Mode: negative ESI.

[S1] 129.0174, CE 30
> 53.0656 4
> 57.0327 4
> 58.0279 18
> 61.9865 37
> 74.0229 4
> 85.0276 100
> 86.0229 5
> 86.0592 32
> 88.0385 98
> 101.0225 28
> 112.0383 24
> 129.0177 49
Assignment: Precursor loses CO2 to 85.0276. No confident formula. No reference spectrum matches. The spectrum may be mixed. RT = 4.8 min

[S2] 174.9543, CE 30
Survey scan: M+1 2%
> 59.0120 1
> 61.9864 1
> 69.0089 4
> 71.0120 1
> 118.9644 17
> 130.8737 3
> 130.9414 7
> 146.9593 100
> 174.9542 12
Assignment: Likely inorganic or metal-containing ion. RT = 4.9 min

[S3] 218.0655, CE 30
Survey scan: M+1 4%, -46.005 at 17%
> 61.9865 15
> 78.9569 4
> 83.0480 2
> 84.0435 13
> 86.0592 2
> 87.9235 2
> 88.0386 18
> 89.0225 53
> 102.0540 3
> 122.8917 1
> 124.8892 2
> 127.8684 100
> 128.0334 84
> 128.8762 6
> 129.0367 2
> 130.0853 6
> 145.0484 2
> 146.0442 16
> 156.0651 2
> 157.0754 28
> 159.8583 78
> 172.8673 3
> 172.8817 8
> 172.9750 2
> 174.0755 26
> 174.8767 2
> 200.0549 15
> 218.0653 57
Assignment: Precursor loses H2O to 200.0549, CO2 to 174.0755, C5H7NO3 to 89.0225. No confident formula. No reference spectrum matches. RT = 4.9 min

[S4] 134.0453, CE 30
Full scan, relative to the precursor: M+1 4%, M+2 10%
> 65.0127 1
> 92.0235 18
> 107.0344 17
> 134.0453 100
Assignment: Ion formula probably C4H8NO4-. A better scan would help confirm this. RT = 4.8 min

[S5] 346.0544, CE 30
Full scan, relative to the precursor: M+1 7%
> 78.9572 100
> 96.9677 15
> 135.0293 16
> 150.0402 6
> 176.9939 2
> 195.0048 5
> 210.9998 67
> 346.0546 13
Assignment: [M-H]- of C10H14N5O7P; best candidate, uncertain: 2'-Deoxyguanosine 5'-monophosphate, Nc1nc(O)c2ncn(C3CC(O)C(COP(=O)(O)O)O3)c2n1. Some main peaks are unassigned, so the spectrum may be mixed. RT = 4.8 min

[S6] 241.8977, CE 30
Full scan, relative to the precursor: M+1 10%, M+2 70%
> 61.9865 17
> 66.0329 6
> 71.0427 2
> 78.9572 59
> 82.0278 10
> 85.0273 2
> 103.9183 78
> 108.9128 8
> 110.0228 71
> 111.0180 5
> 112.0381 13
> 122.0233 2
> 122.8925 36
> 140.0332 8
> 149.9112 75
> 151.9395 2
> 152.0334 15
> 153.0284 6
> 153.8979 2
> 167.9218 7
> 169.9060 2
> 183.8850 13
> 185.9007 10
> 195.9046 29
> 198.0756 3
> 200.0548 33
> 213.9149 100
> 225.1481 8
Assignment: Likely inorganic or metal-containing ion. A better scan would help confirm this. RT = 4.9 min

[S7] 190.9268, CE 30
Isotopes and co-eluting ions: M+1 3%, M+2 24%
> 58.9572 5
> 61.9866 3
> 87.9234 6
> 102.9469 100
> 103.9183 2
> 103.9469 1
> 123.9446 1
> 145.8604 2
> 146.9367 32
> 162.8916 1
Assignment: Likely inorganic or metal-containing ion. RT = 4.8 min

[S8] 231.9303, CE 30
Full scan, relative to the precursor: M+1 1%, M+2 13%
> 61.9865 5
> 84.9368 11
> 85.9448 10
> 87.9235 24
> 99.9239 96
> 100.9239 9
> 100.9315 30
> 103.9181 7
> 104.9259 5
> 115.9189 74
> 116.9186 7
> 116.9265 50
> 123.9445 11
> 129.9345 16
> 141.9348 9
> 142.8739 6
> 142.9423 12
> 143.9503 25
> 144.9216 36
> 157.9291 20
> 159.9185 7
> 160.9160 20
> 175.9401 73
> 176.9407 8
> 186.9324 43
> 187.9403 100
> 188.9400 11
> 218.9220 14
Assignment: Likely inorganic or metal-containing ion. RT = 4.8 min

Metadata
Organism: Homo sapiens
Study design: Human colorectal cancer RKO cells stably expressing negative control or SIRT3-targeting shRNA were compared by untargeted metabolomics. Cells were treated with nicotinamide and deprived of pyruvate for 72 h to study how SIRT3 affects cell metabolism.
Method: negative mode, HSS T3 reversed phase
Treatment: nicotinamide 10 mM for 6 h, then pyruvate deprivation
Material: colorectal cancer cells
Genotype: SIRT3 knockdown (shSIRT3)
Strain: RKO
Time: 72 h pyruvate deprivation
Data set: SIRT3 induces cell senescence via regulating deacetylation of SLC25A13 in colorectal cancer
